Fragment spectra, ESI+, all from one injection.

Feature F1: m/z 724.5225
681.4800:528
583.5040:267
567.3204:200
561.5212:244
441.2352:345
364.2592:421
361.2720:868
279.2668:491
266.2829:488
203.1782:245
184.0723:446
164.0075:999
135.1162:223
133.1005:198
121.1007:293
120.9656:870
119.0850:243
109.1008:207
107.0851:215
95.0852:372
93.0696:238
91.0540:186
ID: Ion formula probably C41H75NO7P+. Likely class: Glycerophospholipids. tR 55.7 min.
Annotated peaks: 91.0540: C7H7+; 93.0696: C7H9+; 95.0852: C7H11+; 107.0851: C8H11+; 109.1008: C8H13+; 119.0850: C9H11+; 121.1007: C9H13+; 133.1005: C10H13+; 135.1162: C10H15+; 184.0723: C5H15NO4P+; 203.1782: C15H23+; 266.2829: C18H36N+; 279.2668: C19H35O+; 361.2720: C23H37O3+; 364.2592: C18H39NO4P+; 561.5212: C37H69O3+; 583.5040: C39H67O3+; 681.4800: C39H70O7P+ (loss of C2H5N)

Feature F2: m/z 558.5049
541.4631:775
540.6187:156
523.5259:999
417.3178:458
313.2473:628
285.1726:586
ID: Ion formula probably C33H68NO5+. A better scan would help confirm this. Much of the strong signal is not assigned to this ion. tR 55.6 min.

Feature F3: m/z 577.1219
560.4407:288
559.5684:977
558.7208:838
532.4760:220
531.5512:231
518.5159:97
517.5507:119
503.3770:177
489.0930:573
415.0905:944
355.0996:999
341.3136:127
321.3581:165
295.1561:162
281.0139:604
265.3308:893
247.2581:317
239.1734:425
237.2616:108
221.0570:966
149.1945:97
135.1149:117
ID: Likely siloxane background ion. A better scan would help confirm this. tR 56.2 min.

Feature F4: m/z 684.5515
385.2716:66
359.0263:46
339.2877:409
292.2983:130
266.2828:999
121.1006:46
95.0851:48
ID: Ion formula probably C43H74NO5+. tR 55.8 min.
Annotated peaks: 95.0851: C7H11+; 121.1006: C9H13+; 266.2828: C18H36N+; 292.2983: C20H38N+; 339.2877: C21H39O3+; 385.2716: C25H37O3+

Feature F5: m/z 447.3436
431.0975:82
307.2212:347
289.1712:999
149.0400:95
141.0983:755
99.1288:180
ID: Ion C28H47O4+, likely [M+H]+ of C28H46O4; structure open. Much of the strong signal is not assigned to this ion. tR 55.9 min.

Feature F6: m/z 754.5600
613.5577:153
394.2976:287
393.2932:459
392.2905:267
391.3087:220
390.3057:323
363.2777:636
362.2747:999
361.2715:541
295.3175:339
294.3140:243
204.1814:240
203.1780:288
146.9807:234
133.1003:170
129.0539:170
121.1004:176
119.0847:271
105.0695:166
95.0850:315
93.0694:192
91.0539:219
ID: Small ions: 133.1003 C10H13+, 129.0539 C6H9O3+, 121.1004 C9H13+, 119.0847 C9H11+, 105.0695 C8H9+, 95.0850 C7H11+, 93.0694 C7H9+, 91.0539 C7H7+. Often a marker: 91.0539 (benzyl or tropylium); isomers are possible. Formula: undetermined. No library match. tR 56.1 min.

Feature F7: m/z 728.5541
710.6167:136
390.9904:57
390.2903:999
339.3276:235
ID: Tentatively the lipid PE 36:1 (C41H80NO8P, [M+H-H2O]+). A better scan would help confirm this. tR 56.0 min.

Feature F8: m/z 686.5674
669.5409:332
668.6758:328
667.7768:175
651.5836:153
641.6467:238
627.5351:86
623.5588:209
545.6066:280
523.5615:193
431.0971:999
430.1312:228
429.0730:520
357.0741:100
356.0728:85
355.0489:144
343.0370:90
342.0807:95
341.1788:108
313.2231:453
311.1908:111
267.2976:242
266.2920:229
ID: Ion formula probably C43H76NO5+. Much of the strong signal is not assigned to this ion. tR 55.6 min.

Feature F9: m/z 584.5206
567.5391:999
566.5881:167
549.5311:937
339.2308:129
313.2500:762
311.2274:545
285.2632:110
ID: Ion formula probably C35H70NO5+. Much of the strong signal is not assigned to this ion. tR 56.0 min.

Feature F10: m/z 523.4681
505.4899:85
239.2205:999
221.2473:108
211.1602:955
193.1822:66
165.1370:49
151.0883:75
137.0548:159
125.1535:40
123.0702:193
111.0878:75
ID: Composition C33H63O4+; not identified further. A better scan would help confirm this. tR 55.7 min.

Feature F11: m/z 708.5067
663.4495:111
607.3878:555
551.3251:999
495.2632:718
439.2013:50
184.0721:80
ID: Neutral losses: C2H7N to 663.4495. Tentative formulas, best first: C44H71NO4P+ (96% of fragment height). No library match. tR 55.9 min.

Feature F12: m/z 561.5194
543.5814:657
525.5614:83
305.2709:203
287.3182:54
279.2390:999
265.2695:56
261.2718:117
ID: Ion formula probably C37H69O3+. A better scan would help confirm this. Much of the strong signal is not assigned to this ion. tR 55.8 min.

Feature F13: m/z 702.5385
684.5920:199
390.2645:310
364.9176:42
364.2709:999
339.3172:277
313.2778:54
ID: Ion formula probably C39H77NO7P+. Likely class: Glycerophospholipids. tR 55.6 min.

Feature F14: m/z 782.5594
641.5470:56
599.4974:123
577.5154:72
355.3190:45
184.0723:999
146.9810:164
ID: Ion formula probably C42H82NNaO8P+. Likely class: Glycerophospholipids. tR 56.0 min.
Annotated peaks: 146.9810: C2H5NaO4P+; 355.3190: C22H43O3+; 599.4974: C37H68NaO4+

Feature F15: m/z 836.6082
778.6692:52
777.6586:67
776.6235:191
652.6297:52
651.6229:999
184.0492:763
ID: Ion formula probably C44H86NO13+. A better scan would help confirm this. tR 55.9 min.
Annotated peaks: 651.6229: C42H83O4+

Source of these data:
Source: Mus musculus
Mass spectrometer: LTQ Orbitrap Velos
Study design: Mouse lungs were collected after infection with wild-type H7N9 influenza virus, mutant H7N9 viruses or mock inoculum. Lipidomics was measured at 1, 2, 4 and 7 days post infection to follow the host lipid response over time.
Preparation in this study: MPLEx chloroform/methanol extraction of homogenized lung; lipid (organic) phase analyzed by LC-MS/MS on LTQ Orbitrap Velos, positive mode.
Sample metadata: material: lung; method: lipidomics LC-MS/MS positive mode, LTQ Orbitrap Velos; time: 7 days
Study: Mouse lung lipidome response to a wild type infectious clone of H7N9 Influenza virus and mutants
Keywords: omics, lipidomics, H7N9
